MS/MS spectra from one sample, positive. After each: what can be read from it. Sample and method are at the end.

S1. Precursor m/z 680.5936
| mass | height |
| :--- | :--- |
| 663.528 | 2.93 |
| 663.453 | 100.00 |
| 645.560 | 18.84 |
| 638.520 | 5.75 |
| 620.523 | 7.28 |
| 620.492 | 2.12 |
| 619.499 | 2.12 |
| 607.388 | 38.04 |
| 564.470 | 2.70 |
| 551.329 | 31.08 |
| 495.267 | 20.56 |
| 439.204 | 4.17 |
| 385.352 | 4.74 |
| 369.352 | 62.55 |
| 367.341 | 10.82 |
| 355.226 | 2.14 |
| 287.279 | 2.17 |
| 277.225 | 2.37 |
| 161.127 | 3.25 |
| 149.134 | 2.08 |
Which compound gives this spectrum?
The ion is C45H78NO3+. This scan alone may not settle the call. Much of the strong signal is not assigned to this ion. Retention 9.1 min.

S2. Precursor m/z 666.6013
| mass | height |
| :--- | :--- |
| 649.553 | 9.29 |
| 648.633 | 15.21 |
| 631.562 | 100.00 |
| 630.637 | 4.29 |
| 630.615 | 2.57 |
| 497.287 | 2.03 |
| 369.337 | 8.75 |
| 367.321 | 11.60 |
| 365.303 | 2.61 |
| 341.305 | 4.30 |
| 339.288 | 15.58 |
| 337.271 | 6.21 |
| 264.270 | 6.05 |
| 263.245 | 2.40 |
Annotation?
The ion is C41H80NO5+. This scan alone may not settle the call. Retention 8.6 min.

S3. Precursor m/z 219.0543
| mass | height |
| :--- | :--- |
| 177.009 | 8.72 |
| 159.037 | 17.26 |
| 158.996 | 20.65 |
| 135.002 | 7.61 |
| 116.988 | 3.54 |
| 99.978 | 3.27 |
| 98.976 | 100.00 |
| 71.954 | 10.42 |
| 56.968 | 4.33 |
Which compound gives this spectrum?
Reads as metal adduct ion. Retention 8.8 min.

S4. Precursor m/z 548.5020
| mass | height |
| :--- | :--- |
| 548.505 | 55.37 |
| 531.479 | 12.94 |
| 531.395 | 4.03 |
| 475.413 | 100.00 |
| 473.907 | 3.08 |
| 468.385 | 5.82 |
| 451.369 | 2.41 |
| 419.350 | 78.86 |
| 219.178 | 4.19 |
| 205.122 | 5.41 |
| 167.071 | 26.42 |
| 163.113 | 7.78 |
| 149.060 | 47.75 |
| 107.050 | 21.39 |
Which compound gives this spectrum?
[M+NH4]+ of C35H62O3; probably Irganox 1076, CCCCCCCCCCCCCCCCCCOC(=O)CCc1cc(C(C)(C)C)c(O)c(C(C)(C)C)c1 or a near isomer. Likely class: Fatty Acyls. This scan alone may not settle the call. Retention 8.3 min.
Ranked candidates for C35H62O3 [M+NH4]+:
- Irganox 1076, CCCCCCCCCCCCCCCCCCOC(=O)CCc1cc(C(C)(C)C)c(O)c(C(C)(C)C)c1 0.75
- none of these 0.25
Peak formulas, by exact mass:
- 107.050 C7H7O+
- 149.060 C9H9O2+
- 163.113 C11H15O+
- 167.071 C9H11O3+
- 205.122 C13H17O2+
- 475.413 C31H55O3+ (loss of C4H11N)
- 531.479 C35H63O3+ (loss of NH3)
- 548.505 precursor

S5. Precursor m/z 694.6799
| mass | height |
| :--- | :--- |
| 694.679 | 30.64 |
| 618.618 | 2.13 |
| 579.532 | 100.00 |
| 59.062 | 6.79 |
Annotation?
Reads as inorganic or metal-containing ion. Retention 8.7 min.

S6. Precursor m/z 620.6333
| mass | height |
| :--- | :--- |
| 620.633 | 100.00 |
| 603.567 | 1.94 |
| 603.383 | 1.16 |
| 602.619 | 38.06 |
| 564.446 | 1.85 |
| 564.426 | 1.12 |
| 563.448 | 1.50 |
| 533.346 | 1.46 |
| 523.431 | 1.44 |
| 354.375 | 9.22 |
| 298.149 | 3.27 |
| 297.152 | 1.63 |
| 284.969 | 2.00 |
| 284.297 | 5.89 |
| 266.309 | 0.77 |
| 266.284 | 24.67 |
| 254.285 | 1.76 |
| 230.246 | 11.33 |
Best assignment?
The ion is C41H82NO2+. This scan alone may not settle the call. Retention 8.9 min.

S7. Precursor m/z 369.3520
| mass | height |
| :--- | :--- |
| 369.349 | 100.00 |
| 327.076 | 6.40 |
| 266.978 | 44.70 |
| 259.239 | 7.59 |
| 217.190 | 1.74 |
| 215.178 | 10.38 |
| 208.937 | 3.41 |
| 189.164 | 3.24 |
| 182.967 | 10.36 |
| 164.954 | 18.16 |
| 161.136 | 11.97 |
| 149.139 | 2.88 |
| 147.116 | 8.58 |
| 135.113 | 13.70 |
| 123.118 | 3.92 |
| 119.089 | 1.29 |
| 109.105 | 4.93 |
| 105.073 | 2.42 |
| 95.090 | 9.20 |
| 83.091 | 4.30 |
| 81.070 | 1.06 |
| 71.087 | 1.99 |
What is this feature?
Fragments with one fitting formula: 147.116 C11H15+, 135.113 C5H15N2O2+. No formula scored well. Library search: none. Retention 8.6 min.

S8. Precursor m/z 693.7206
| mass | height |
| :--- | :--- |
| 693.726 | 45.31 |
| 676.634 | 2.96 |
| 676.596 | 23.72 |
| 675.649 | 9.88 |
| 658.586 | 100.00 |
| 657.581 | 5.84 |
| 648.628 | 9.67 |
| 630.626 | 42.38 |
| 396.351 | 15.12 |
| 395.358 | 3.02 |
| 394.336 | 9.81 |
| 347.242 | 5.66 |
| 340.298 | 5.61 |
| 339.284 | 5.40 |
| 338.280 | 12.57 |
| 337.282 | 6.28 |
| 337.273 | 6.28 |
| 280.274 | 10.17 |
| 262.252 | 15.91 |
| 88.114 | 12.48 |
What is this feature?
Reads as inorganic or metal-containing ion. This scan alone may not settle the call. Retention 8.7 min.

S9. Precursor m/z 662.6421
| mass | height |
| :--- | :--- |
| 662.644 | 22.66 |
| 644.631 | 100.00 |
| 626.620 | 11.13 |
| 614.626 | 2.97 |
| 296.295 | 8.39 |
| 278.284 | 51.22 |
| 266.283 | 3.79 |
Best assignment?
Tentative composition C43H84NO3+. This scan alone may not settle the call. Retention 8.6 min.

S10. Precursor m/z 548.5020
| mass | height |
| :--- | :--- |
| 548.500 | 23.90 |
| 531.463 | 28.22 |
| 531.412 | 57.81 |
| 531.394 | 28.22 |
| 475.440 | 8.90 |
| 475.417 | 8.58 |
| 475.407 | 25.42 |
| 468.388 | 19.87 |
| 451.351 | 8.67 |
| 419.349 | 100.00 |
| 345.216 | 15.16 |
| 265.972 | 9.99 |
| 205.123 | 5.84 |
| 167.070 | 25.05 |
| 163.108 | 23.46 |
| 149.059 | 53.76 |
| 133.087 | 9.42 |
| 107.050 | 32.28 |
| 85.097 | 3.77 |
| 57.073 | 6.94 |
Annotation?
The ion is C35H66NO3+. This scan alone may not settle the call. Retention 8.8 min.

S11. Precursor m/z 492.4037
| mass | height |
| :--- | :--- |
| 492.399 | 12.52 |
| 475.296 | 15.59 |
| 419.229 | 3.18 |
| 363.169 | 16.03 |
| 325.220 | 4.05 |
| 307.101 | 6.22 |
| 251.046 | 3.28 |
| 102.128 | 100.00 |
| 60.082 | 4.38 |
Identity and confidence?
Fragments with one fitting formula: 102.128 C6H16N+. Tentative formulas, best first: C30H54NO4+ (score 0.39, explains 38%). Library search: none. Retention 8.8 min.

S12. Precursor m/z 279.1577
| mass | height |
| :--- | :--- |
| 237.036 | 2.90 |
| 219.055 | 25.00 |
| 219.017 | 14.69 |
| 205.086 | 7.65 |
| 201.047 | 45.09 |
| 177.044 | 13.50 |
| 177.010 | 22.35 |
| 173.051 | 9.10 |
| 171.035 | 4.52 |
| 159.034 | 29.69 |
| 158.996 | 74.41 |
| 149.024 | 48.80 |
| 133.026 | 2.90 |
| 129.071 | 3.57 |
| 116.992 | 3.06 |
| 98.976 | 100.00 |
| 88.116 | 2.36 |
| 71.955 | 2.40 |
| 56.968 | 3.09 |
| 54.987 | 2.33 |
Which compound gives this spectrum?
Reads as calcium adduct ion (CaC10H27N2O4+). Retention 8.6 min.

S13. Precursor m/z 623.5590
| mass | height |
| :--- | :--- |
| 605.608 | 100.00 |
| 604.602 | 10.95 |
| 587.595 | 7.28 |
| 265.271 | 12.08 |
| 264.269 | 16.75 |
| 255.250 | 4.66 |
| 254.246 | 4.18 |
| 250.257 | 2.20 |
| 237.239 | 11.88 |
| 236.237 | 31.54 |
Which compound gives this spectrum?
The ion is C39H75O5+. Much of the strong signal is not assigned to this ion. Retention 8.6 min.

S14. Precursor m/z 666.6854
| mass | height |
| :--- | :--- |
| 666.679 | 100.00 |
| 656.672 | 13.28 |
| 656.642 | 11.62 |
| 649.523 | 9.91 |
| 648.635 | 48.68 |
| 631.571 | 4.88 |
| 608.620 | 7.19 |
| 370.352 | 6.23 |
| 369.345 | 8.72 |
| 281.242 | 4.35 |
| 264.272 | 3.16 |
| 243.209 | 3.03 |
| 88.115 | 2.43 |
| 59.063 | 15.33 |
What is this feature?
Reads as inorganic or metal-containing ion. Retention 9.0 min.

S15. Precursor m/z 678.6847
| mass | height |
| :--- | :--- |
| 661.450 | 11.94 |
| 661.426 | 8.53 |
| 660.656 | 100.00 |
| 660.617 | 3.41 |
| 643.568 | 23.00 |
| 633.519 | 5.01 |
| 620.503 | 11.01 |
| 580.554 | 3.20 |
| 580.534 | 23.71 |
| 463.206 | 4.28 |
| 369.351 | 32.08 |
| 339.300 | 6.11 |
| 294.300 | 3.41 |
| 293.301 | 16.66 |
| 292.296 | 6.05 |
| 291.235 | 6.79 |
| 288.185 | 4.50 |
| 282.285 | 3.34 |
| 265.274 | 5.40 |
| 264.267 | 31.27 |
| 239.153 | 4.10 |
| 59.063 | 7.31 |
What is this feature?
Reads as inorganic or metal-containing ion. This scan alone may not settle the call. Retention 8.9 min.

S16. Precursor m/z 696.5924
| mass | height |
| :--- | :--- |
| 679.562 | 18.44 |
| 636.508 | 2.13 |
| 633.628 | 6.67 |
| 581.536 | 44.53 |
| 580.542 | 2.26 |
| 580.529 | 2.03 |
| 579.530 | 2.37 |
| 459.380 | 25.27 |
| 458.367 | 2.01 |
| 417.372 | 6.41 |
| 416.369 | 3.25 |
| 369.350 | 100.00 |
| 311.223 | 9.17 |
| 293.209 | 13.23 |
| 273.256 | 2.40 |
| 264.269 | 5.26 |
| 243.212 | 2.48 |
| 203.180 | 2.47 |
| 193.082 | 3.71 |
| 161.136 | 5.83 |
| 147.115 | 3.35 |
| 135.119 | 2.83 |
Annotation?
The ion is C45H78NO4+. This scan alone may not settle the call. Retention 8.9 min.

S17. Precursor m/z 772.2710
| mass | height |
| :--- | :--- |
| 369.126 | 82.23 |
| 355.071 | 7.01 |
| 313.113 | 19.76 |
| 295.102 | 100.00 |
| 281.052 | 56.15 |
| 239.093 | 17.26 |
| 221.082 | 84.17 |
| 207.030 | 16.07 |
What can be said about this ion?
Reads as siloxane background ion. Retention 9.2 min.

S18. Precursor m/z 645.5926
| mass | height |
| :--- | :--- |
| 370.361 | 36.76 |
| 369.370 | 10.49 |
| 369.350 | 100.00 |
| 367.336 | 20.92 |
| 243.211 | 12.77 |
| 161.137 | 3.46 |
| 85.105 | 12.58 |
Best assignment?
Tentative composition C39H82O4P+. This scan alone may not settle the call. Retention 9.2 min.

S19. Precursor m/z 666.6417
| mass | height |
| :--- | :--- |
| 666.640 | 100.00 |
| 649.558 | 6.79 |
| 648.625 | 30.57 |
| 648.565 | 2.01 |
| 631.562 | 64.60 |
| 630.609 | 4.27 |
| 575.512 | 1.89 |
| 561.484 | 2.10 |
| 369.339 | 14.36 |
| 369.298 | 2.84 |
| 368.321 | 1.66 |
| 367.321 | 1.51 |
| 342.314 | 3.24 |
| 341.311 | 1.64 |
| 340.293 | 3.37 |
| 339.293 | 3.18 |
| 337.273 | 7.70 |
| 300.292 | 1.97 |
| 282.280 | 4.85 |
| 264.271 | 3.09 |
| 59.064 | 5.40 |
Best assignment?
The ion is C42H84NO4+. This scan alone may not settle the call. Retention 8.3 min.

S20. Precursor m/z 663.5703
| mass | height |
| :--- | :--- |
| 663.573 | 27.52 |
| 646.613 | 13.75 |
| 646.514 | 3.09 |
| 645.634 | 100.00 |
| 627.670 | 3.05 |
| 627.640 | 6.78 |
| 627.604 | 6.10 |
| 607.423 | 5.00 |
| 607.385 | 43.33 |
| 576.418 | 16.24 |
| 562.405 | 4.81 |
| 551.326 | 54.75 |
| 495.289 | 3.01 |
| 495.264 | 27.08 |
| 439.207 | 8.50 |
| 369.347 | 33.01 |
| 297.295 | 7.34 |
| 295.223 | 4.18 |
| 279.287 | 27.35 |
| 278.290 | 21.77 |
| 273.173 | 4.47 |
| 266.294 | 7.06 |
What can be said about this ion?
The ion is C45H75O3+. This scan alone may not settle the call. Much of the strong signal is not assigned to this ion. Retention 8.6 min.

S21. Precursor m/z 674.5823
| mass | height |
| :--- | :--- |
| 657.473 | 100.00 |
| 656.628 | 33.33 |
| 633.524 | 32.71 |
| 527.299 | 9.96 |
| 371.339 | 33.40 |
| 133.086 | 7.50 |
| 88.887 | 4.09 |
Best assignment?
Tentative composition C41H81KNO3+. This ion alone may not settle the call. Retention 8.8 min.

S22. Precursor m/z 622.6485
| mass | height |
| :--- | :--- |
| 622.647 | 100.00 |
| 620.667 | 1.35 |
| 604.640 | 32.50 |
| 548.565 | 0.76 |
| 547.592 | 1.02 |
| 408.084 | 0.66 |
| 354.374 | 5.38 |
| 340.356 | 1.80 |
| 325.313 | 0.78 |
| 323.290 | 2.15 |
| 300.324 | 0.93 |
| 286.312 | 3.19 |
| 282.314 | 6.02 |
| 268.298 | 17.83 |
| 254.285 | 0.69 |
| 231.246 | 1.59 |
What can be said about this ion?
Tentative composition C41H84NO2+. This scan alone may not settle the call. Retention 9.1 min.
Peak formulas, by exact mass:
- 286.312 C18H40NO+
- 340.356 C22H46NO+
- 354.374 C23H48NO+
- 604.640 C41H82NO+ (loss of H2O)
- 622.647 precursor

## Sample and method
Organism: Homo sapiens
Run details: clinical group: control; material: plasma
Study: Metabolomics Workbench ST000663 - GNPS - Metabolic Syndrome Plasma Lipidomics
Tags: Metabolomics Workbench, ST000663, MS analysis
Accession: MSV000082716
